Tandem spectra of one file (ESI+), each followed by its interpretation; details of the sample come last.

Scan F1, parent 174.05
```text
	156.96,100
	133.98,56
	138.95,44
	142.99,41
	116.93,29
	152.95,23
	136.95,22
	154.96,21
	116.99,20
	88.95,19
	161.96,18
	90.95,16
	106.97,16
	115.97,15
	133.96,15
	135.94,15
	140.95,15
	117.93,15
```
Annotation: Tentative composition C8H9NNaO2+. This ion alone may not settle the call. Observed at 61 s.

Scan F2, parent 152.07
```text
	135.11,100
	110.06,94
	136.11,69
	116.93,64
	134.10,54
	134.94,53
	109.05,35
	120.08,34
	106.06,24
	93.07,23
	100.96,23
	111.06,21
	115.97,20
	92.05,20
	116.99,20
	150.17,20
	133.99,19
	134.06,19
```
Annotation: Tentative composition C8H10NO2+. This scan alone may not settle the call. Observed at 61 s.

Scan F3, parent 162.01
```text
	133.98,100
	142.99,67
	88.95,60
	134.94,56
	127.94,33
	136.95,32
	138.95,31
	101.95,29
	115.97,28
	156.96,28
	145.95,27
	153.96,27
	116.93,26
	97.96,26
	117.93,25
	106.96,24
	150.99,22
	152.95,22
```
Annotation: Reads as inorganic or metal-containing ion. Confidence 0.65. Observed at 62 s.

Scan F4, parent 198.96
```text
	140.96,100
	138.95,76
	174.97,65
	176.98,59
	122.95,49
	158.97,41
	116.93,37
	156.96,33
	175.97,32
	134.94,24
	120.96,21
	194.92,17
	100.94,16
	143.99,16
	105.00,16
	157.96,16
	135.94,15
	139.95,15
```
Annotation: Reads as inorganic or metal-containing ion. Confidence 0.80. Observed at 63 s.

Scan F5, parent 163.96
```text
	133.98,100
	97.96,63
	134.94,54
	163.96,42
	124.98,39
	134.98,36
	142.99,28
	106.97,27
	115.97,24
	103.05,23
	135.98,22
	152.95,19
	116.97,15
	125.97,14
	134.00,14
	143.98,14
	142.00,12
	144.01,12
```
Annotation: Reads as inorganic or metal-containing ion. Confidence 0.80. Observed at 63 s.

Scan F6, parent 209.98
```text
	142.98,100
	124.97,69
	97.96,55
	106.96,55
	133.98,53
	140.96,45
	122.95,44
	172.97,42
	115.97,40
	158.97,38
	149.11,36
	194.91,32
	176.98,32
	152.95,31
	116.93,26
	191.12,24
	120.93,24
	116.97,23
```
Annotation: Reads as inorganic or metal-containing ion. Confidence 0.65. Observed at 66 s.

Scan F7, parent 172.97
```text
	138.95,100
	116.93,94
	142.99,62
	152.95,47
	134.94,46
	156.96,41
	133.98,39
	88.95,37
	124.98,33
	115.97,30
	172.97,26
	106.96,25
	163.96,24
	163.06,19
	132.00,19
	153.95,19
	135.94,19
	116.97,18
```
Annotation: Reads as inorganic or metal-containing ion. Confidence 0.65. Observed at 67 s.

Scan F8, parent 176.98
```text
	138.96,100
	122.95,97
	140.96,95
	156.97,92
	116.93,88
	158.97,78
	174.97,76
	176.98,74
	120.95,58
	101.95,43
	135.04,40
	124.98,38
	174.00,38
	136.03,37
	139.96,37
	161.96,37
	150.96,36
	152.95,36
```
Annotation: Reads as inorganic or metal-containing ion. Confidence 0.65. Observed at 67 s.

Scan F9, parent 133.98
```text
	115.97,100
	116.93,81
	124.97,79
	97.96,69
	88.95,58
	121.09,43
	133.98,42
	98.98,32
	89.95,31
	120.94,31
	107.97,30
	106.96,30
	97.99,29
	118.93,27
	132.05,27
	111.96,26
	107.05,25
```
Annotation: Reads as inorganic or metal-containing ion. Confidence 0.80. Observed at 68 s.

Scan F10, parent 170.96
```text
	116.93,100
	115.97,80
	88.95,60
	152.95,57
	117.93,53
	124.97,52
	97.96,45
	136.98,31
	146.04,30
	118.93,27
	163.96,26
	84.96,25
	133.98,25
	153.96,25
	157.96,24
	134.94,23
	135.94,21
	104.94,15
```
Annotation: Reads as inorganic or metal-containing ion. Confidence 0.65. Observed at 68 s.

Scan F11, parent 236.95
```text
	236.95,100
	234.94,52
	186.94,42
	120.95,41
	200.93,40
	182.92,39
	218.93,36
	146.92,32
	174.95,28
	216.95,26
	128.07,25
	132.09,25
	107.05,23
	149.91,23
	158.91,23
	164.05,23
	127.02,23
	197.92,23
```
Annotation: Reads as inorganic or metal-containing ion. Confidence 0.65. Observed at 70 s.

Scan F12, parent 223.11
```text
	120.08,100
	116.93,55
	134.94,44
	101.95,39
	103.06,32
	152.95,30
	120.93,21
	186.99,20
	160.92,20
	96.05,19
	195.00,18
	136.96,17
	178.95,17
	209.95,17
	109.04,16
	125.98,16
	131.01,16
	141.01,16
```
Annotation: Tentative composition C11H15N2O3+. This ion alone may not settle the call. Observed at 71 s.

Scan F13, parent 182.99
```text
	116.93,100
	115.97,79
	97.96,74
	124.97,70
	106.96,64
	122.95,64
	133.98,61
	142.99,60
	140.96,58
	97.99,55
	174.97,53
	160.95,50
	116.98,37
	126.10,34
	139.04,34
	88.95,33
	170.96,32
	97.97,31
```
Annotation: Reads as inorganic or metal-containing ion. Confidence 0.65. Observed at 74 s.

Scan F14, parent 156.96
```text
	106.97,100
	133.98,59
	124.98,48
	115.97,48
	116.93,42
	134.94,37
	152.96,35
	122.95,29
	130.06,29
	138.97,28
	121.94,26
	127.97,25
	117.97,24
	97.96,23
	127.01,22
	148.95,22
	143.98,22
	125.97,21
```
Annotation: Reads as inorganic or metal-containing ion. Confidence 0.65. Observed at 80 s.

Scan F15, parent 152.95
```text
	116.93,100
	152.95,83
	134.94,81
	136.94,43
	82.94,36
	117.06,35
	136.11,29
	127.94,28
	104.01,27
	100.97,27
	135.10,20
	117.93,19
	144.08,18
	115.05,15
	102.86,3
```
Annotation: Reads as inorganic or metal-containing ion. Confidence 0.65. Observed at 82 s.

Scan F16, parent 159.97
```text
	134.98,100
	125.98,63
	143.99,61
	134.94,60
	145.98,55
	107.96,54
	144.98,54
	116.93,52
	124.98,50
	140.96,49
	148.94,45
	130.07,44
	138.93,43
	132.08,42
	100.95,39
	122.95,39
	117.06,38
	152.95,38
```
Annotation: Reads as inorganic or metal-containing ion. Confidence 0.65. Observed at 82 s.

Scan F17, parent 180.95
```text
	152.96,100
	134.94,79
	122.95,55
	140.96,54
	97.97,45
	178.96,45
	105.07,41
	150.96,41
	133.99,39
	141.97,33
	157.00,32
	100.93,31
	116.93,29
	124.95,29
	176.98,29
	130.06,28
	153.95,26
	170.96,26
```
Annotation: Reads as inorganic or metal-containing ion. Confidence 0.65. Observed at 84 s.

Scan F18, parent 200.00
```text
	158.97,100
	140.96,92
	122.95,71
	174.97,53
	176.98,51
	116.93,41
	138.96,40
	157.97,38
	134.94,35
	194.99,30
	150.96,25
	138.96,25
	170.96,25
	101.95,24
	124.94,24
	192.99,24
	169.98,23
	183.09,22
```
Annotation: Reads as inorganic or metal-containing ion. Confidence 0.65. Observed at 85 s.

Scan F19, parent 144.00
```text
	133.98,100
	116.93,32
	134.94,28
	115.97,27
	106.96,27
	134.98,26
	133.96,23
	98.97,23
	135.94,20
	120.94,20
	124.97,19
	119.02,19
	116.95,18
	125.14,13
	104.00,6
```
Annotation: Reads as inorganic or metal-containing ion. Confidence 0.65. Observed at 95 s.

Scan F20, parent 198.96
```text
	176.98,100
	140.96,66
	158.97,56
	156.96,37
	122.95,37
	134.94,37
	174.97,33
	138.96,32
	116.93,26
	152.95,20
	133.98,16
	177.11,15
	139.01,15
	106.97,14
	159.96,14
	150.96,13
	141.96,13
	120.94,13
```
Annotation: Reads as inorganic or metal-containing ion. This scan alone may not settle the call. Confidence 0.75. Observed at 95 s.

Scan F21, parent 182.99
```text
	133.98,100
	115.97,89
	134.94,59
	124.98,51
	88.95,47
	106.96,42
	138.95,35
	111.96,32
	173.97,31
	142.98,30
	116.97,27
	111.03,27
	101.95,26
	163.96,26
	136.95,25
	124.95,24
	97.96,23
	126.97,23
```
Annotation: Reads as inorganic or metal-containing ion. Confidence 0.65. Observed at 95 s.

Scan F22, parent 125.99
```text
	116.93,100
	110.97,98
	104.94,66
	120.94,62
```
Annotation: Reads as inorganic or metal-containing ion. This scan alone may not settle the call. Confidence 0.75. Observed at 97 s.

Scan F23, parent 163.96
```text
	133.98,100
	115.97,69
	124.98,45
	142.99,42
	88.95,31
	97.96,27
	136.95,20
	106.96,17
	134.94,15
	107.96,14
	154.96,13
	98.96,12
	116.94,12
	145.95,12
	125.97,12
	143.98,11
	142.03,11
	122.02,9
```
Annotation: Reads as inorganic or metal-containing ion. Confidence 0.80. Observed at 98 s.

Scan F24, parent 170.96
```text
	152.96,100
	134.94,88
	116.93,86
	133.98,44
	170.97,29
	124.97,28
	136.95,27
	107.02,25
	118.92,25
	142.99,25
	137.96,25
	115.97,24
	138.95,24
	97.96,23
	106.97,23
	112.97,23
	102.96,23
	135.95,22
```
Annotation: Reads as inorganic or metal-containing ion. Confidence 0.65. Observed at 98 s.

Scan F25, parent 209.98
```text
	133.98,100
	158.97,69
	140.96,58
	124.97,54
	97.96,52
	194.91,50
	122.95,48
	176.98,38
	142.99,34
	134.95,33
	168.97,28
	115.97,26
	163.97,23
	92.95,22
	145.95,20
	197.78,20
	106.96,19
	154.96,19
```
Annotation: Reads as inorganic or metal-containing ion. Confidence 0.65. Observed at 98 s.

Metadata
Organism or sample type: Homo sapiens
Instrument: maXis
This injection: extract: ethyl acetate then methanol; method: maXis qTOF, positive mode; material: sputum; clinical group: cystic fibrosis
Title: 4y longitudinal
